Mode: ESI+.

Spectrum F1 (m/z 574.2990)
101.0596 = 7 C5H9O2+
107.0489 = 1
111.0438 = 3
113.0595 = 100 C6H9O2+
114.0629 = 1
127.0751 = 2
129.0543 = 1
131.0700 = 2
133.0646 = 1
135.0802 = 16 C9H11O+
143.0701 = 2
155.0700 = 9 C8H11O3+
161.0959 = 5 C11H13O+
173.0806 = 72 C8H13O4+
179.1063 = 29 C11H15O2+
205.1219 = 2
223.1326 = 6 C13H19O3+
247.1326 = 1
289.1427 = 2
291.1583 = 50 C17H23O4+
307.1531 = 15 C17H23O5+
[M+NH4]+ of C31H40O9; a weak lead is C=C(C)C(=O)OCCOCCOc1ccc(C(C)(C)c2ccc(OCCOOCCOC(=O)C(=C)C)cc2)cc1 or something close to it. Class: Benzene and substituted derivatives. (p = 0.51). It comes off at 314 s.

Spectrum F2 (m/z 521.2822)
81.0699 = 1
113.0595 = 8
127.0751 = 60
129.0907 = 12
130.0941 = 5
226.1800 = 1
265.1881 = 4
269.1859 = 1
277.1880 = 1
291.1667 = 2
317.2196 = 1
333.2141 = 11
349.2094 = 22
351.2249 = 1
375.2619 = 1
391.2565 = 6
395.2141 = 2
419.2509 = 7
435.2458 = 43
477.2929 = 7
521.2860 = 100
Precursor loses CO2 to 477.2929. Small ions: 129.0907 C7H13O2+, 127.0751 C7H11O2+, 113.0595 C6H9O2+. Formula candidates: C25H42N2NaO8+ (score 0.17, explains 96%). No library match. It comes off at 316 s.

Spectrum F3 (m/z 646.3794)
87.0441 = 2
89.0596 = 16 C4H9O2+
111.0802 = 2
113.0595 = 100 C6H9O2+
114.0629 = 2
125.0595 = 3
127.0751 = 5 C7H11O2+
133.0857 = 24 C6H13O3+
135.0801 = 3
141.0907 = 2
145.1008 = 2
147.1165 = 3
149.0959 = 4 C10H13O+
161.0957 = 2
173.0956 = 3
179.1064 = 3
187.1478 = 13 C14H19+
205.1584 = 13 C14H21O+
213.1116 = 7 C11H17O4+
215.1428 = 9 C15H19O+
233.1533 = 30 C15H21O2+
241.1428 = 2
243.1379 = 3
259.1324 = 3
260.1357 = 3
261.1474 = 10 C16H21O3+
261.1843 = 2
277.1793 = 2
289.1793 = 2
291.1582 = 2
305.1737 = 9 C18H25O4+
323.1845 = 12 C18H27O5+
383.2425 = 2
393.2267 = 2
411.2368 = 8 C22H35O7+
541.2997 = 7 C28H45O10+
Ion formula probably C32H56NO12+. This spectrum alone may not be enough to confirm it. (p = 0.52). It comes off at 321 s.

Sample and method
Organism: Homo sapiens
Acquired on: Q Exactive
Preparation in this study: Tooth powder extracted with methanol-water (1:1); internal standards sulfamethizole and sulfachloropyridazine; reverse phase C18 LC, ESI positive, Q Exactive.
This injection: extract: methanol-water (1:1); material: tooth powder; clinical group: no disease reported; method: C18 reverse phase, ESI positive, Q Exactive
Study: phase2 1000 teeth
